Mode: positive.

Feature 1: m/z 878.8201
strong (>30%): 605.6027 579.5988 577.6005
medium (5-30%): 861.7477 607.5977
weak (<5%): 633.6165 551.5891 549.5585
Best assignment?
Best ion formula, uncertain: C55H108NO6+. A better scan would help confirm this. It comes off at 28.7 min.

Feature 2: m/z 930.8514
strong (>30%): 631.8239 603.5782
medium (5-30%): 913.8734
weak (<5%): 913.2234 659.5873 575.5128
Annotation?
Best ion formula, uncertain: C59H112NO6+. It comes off at 28.6 min.

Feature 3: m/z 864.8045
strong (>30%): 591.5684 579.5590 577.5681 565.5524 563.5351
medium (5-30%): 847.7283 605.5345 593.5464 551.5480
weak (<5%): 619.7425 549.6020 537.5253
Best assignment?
Best ion formula, uncertain: C54H106NO6+. It comes off at 28.5 min.

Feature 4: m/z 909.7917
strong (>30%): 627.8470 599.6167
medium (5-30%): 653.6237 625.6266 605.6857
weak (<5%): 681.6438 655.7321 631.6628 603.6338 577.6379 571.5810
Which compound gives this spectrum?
Ion formula C57H106NaO6+; adduct and structure open. A better scan would help confirm this. It comes off at 28.6 min.

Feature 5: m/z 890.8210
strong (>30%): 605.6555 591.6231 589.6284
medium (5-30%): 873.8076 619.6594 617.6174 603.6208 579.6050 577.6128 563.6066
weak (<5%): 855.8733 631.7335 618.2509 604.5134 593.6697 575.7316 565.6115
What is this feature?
Best ion formula, uncertain: C56H108NO6+. It comes off at 28.5 min.

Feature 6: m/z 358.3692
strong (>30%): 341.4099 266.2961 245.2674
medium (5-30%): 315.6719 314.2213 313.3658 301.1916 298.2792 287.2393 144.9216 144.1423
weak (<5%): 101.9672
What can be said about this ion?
Best ion formula, uncertain: C22H48NO2+. Some main peaks are unassigned, so the spectrum may be mixed. It comes off at 28.6 min.

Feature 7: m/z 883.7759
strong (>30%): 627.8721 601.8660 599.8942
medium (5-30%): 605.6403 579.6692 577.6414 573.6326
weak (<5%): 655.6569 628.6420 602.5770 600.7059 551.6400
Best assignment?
Ion formula C55H104NaO6+; adduct and structure open. A better scan would help confirm this. Some main peaks are unassigned, so the spectrum may be mixed. It comes off at 28.6 min.

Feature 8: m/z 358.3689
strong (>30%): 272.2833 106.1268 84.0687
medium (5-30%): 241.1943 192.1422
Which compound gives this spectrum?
Best ion formula, uncertain: C22H48NO2+. It comes off at 28.7 min.

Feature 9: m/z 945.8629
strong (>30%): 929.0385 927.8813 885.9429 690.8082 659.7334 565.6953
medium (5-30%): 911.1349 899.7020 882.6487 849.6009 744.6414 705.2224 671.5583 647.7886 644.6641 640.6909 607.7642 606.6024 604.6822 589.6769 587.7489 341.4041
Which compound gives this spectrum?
Best ion formula, uncertain: C59H113N2O6+. Another ion of the same compound would help confirm this. It comes off at 28.6 min.

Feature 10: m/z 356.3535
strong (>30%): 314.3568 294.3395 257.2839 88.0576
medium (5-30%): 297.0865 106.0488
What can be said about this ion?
Ion formula C22H46NO2+; adduct and structure open. It comes off at 28.5 min.

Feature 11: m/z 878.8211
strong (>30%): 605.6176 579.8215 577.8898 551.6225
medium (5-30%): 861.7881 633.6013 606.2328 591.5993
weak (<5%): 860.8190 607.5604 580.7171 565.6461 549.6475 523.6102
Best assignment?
Best ion formula, uncertain: C55H108NO6+. It comes off at 28.6 min.

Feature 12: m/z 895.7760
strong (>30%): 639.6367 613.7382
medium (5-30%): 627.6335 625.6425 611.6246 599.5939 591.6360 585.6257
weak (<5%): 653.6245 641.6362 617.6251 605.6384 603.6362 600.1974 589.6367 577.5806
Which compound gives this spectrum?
Ion formula C56H104NaO6+; adduct and structure open. A better scan would help confirm this. It comes off at 28.4 min.

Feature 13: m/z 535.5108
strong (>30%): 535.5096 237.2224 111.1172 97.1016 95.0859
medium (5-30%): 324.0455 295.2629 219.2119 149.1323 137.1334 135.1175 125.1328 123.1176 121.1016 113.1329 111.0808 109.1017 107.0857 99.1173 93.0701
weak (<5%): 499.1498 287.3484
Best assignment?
Best ion formula, uncertain: C35H67O3+. It comes off at 28.5 min.
Annotated peaks: 93.0701 = C7H9+; 95.0859 = C7H11+; 97.1016 = C7H13+; 99.1173 = C7H15+; 107.0857 = C8H11+; 109.1017 = C8H13+; 111.0808 = C7H11O+; 111.1172 = C8H15+; 113.1329 = C8H17+; 121.1016 = C9H13+; 123.1176 = C9H15+; 125.1328 = C9H17+; 135.1175 = C10H15+; 137.1334 = C10H17+; 149.1323 = C11H17+; 219.2119 = C16H27+; 237.2224 = C16H29O+; 535.5096 = precursor

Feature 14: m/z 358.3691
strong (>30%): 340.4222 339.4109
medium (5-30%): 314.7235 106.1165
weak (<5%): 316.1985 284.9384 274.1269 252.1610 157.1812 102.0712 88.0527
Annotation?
Best ion formula, uncertain: C22H48NO2+. A better scan would help confirm this. Some main peaks are unassigned, so the spectrum may be mixed. It comes off at 28.4 min.

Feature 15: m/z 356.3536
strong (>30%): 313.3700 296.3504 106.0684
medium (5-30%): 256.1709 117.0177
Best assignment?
Ion formula C22H46NO2+; adduct and structure open. Some main peaks are unassigned, so the spectrum may be mixed. It comes off at 28.7 min.

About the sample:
Organism: Homo sapiens
Mass spectrometer: LTQ Orbitrap Velos
Time: 48 h
Strain: HEK293T
Material: cells
Project: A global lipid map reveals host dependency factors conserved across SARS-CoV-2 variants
